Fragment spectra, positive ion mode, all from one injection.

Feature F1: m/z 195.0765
(45.034 2) [C2H5O+ loss of C7H6N2O2]
(89.060 10)
(110.060 1)
(121.029 1)
(121.065 1)
(121.101 1)
(133.086 2)
(135.044 1)
(135.081 2)
(137.096 2)
(138.066 13)
(149.059 2)
(149.096 2)
(151.087 1)
(153.055 1)
(167.082 40) [C8H11N2O2+ loss of CO]
(177.055 2)
(177.066 5) [C9H9N2O2+ loss of H2O]
(177.093 1)
(177.102 3)
(177.111 2)
(178.122 6)
(195.077 100) [C9H11N2O3+ (precursor)]
Assignment: Ion C9H11N2O3+, likely [M+H]+ of C9H10N2O3; structure open. Retention 2.0 min.

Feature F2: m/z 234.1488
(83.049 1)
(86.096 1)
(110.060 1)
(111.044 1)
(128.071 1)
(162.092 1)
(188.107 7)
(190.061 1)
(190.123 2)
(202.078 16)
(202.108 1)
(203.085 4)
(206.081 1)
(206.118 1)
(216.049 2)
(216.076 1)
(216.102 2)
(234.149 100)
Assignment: Tentative composition C14H20NO2+. This spectrum alone may not be enough to confirm it. Retention 2.0 min.

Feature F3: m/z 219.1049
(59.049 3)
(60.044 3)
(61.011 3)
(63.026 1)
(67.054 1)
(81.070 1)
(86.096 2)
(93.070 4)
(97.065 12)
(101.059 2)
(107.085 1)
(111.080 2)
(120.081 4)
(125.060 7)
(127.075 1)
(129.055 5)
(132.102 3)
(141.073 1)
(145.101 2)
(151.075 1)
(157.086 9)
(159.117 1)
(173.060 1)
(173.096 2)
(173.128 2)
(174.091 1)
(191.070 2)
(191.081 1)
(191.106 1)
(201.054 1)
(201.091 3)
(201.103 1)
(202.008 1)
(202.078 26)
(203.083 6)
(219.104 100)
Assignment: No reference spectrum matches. No confident formula. Small ions: 157.086 C8H13O3+, 129.055 C6H9O3+, 111.080 C7H11O+, 101.059 C5H9O2+, 97.065 C6H9O+, 60.044 C2H6NO+, 59.049 C3H7O+. Retention 2.0 min.

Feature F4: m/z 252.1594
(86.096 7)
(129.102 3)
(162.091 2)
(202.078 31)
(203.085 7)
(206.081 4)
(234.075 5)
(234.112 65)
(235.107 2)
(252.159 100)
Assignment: Ion formula C14H22NO3+; adduct and structure open. Another ion of the same compound would help confirm this. Retention 2.0 min.

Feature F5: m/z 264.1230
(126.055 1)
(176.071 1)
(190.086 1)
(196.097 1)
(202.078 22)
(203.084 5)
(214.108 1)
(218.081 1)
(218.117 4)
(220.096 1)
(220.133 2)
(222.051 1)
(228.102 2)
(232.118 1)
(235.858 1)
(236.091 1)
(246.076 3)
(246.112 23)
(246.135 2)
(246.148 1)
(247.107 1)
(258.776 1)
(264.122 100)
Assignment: Ion formula C14H18NO4+; adduct and structure open. Retention 2.1 min.

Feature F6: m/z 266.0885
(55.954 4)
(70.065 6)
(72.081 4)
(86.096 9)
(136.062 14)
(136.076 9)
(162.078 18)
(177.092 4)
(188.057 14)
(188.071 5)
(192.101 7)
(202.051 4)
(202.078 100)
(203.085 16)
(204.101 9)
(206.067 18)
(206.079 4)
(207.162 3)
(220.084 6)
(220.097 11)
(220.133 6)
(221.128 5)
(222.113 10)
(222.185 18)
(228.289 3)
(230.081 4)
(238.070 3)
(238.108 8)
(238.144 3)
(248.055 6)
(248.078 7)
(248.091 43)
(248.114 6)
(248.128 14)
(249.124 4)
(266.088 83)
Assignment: Tentative composition C10H12N5O4+. This spectrum alone may not be enough to confirm it. Retention 2.1 min.

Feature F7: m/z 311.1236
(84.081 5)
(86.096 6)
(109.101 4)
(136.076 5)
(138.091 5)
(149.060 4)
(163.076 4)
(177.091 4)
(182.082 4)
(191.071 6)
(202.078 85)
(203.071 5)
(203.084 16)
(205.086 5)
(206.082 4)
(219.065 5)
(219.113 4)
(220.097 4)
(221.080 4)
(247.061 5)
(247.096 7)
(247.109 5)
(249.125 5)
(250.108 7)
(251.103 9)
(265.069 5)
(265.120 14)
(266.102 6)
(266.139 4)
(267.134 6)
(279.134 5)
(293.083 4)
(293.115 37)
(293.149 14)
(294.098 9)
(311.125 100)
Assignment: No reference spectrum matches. No confident formula. Neutral losses: NH3 to 294.098, C2H4O2 to 251.103. Small ions: 138.091 C8H12NO+, 136.076 C8H10NO+, 86.096 C5H12N+, 84.081 C5H10N+. Retention 2.1 min.

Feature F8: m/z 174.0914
(47.915 1)
(60.963 1)
(67.038 1)
(113.060 3)
(118.065 1) [C8H8N+ loss of C3H4O]
(128.107 2)
(130.065 3) [C9H8N+ loss of C2H4O]
(132.081 3) [C9H10N+ loss of C2H2O]
(142.086 1)
(146.060 4) [C9H8NO+ loss of C2H4]
(156.065 1)
(156.081 1) [C11H10N+ loss of H2O]
(157.065 1) [C11H9O+ loss of NH3]
(159.068 1) [C10H9NO+•]
(174.091 100) [C11H12NO+ (precursor)]
Assignment: Ion C11H12NO+, likely [M+H]+ of C11H11NO; structure open. Retention 2.1 min.
Candidates for C11H11NO [M+H]+, with the chance of each: Louisianin C, C=CCc1cncc2c1C(=O)CC2 (0.17); other (0.83)

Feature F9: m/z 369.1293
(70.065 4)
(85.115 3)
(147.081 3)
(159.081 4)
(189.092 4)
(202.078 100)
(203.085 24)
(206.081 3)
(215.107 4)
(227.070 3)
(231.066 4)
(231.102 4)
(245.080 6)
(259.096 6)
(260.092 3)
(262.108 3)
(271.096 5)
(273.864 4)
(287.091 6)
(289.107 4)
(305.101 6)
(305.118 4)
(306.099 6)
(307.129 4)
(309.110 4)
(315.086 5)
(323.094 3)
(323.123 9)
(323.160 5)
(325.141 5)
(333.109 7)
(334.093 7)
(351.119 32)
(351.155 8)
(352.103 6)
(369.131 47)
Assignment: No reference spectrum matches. Candidate ion formulas, none certain: C16H21N2O8+ (58% of fragment height). The first would be C16H20N2O8 as [M+H]+. Assuming C16H21N2O8+: fragment formulas: 352.103 C16H18NO8+, 351.119 C16H19N2O7+, 334.093 C16H16NO7+, 333.109 C16H17N2O6+, 323.123 C15H19N2O6+, 307.129 C15H19N2O5+, 259.096 C15H15O4+, 245.080 C14H13O4+, 231.102 C14H15O3+, 215.107 C14H15O2+. Neutral losses: H2O to 351.119. Retention 2.2 min.

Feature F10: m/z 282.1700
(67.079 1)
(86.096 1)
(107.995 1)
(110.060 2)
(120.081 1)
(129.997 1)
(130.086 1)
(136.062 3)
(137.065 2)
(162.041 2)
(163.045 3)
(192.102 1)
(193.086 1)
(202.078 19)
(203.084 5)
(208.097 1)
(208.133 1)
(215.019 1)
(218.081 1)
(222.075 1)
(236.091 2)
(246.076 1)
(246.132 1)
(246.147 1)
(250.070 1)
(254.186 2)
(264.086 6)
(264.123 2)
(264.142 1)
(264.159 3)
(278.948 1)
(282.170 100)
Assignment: Tentative composition C15H24NO4+. This spectrum alone may not be enough to confirm it. Retention 2.2 min.

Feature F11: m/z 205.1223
(49.012 1)
(81.070 1)
(86.097 2)
(119.086 2) [C9H11+ loss of C4H6O2]
(120.045 1)
(121.065 1)
(121.101 1)
(122.119 1)
(123.081 1)
(131.086 2) [C10H11+ loss of C3H6O2]
(133.065 1)
(133.101 1) [C10H13+ loss of C3H4O2]
(135.081 2) [C9H11O+ loss of C4H6O]
(137.096 1)
(145.101 1) [C11H13+ loss of C2H4O2]
(147.080 5) [C10H11O+ loss of C3H6O]
(149.060 1) [C9H9O2+ loss of C4H8]
(159.080 4) [C11H11O+ loss of C2H6O]
(159.117 2) [C12H15+ loss of CH2O2]
(161.071 2)
(161.096 2) [C11H13O+ loss of C2H4O]
(162.055 2)
(162.104 9) [C11H14O+•]
(163.075 2) [C10H11O2+ loss of C3H6]
(163.112 14) [C11H15O+ loss of C2H2O]
(177.055 2)
(177.091 3) [C11H13O2+ loss of C2H4]
(177.102 1)
(187.075 2)
(187.086 1)
(187.112 2) [C13H15O+ loss of H2O]
(188.071 1)
(202.078 26)
(203.084 5)
(205.122 100) [C13H17O2+ (precursor)]
Assignment: Ion formula C13H17O2+; adduct and structure open. Retention 2.2 min.

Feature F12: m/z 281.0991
(120.066 9) [C4H10NO3+ loss of C6H3N5O]
(136.062 100) [C5H6N5+ loss of C5H7NO4]
(162.041 65) [C6H4N5O+ loss of C4H9NO3]
(202.078 18)
(203.083 4)
(263.104 4)
(263.139 5)
(281.098 25) [C10H13N6O4+ (precursor)]
Assignment: Tentatively 3-hydroxy-2-(7H-purin-6-ylcarbamoylamino)butanoic acid, CC(O)C(NC(=O)Nc1ncnc2nc[nH]c12)C(=O)O (C10H12N6O4, [M+H]+). Retention 2.2 min.
Candidates for C10H12N6O4 [M+H]+, with the chance of each: 3-hydroxy-2-(7H-purin-6-ylcarbamoylamino)butanoic acid, CC(O)C(NC(=O)Nc1ncnc2nc[nH]c12)C(=O)O (0.64); other (0.36)

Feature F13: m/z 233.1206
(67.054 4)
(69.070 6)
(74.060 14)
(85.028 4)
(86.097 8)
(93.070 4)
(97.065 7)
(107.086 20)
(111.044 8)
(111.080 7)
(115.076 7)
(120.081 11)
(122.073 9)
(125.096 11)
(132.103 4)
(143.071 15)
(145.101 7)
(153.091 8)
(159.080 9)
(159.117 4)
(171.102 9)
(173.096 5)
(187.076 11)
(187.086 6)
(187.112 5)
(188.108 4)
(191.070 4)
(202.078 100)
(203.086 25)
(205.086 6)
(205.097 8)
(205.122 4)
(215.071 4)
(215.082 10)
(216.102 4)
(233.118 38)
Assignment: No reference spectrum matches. No confident formula. Small ions: 171.102 C9H15O3+, 143.071 C7H11O3+, 125.096 C8H13O+, 115.076 C6H11O2+, 111.080 C7H11O+, 97.065 C6H9O+, 74.060 C3H8NO+, 69.070 C5H9+. Retention 2.2 min.

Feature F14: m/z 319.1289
(70.065 1) [C4H8N+]
(86.096 2) [C5H12N+]
(145.065 1)
(187.111 1)
(201.090 1)
(202.078 27)
(203.085 4)
(211.111 1)
(213.090 1)
(217.086 2) [C13H13O3+ loss of C3H6N2O2]
(227.071 1)
(227.106 2) [C15H15O2+ loss of CH4N2O3]
(231.065 1) [C13H11O4+ loss of C3H8N2O]
(241.098 1)
(245.080 1)
(255.100 2)
(257.129 1)
(259.108 6) [C14H15N2O3+ loss of C2H4O2]
(273.076 2) [C15H13O5+ loss of CH6N2]
(273.110 2)
(273.126 2)
(274.107 1)
(275.139 2) [C15H19N2O3+ loss of CO2]
(291.134 2) [C15H19N2O4+ loss of CO]
(301.084 2)
(301.119 31) [C16H17N2O4+ loss of H2O]
(301.140 1)
(301.154 1)
(319.129 100) [C16H19N2O5+ (precursor)]
Assignment: Ion C16H19N2O5+, likely [M+H]+ of C16H18N2O5; structure open. Retention 2.2 min.

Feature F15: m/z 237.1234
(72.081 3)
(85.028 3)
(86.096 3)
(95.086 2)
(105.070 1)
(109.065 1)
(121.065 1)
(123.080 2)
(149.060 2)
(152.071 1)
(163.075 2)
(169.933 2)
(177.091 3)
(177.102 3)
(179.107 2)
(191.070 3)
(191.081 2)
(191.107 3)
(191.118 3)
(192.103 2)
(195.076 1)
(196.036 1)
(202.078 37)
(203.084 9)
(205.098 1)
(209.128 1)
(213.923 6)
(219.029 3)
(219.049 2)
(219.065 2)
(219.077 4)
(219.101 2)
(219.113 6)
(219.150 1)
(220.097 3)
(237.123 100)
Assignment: Ion C12H17N2O3+, likely [M+H]+ of C12H16N2O3; structure open. Retention 2.2 min.

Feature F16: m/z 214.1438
(81.070 1)
(88.039 1) [C3H6NO2+ loss of C8H14O]
(93.070 1)
(95.086 1)
(107.086 1)
(119.086 6) [C9H11+ loss of C2H9NO3]
(124.076 1)
(128.071 3) [C6H10NO2+ loss of C5H10O]
(133.101 4) [C10H13+ loss of CH7NO3]
(136.112 11) [C9H14N+ loss of C2H6O3]
(140.071 1) [C7H10NO2+ loss of C4H10O]
(142.086 4) [C7H12NO2+ loss of C4H8O]
(154.086 2) [C8H12NO2+ loss of C3H8O]
(154.123 7) [C9H16NO+ loss of C2H4O2]
(168.065 1)
(168.102 2) [C9H14NO2+ loss of C2H6O]
(178.123 3) [C11H16NO+ loss of 2 H2O]
(182.081 1)
(186.091 2)
(196.061 3)
(196.097 3)
(196.133 19) [C11H18NO2+ loss of H2O]
(196.170 2)
(202.078 32)
(203.084 6)
(214.144 100) [C11H20NO3+ (precursor)]
Assignment: Ion C11H20NO3+, likely [M+H]+ of C11H19NO3; structure open. Retention 2.3 min.

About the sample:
Listed for the study as a whole: Synechococcus, environmental samples
Mass spectrometer: Orbitrap Exploris 480
Study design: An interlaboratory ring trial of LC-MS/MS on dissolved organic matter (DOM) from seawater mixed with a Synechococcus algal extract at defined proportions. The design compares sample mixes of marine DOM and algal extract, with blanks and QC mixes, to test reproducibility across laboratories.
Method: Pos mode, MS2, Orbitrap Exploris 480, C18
Material: DOM extract with high algal extract (45 ug)
Data set: DOM Interlab Ring Trial LCMS - Lab 26
Keywords: LCMS, DOM, Algal, Interlab
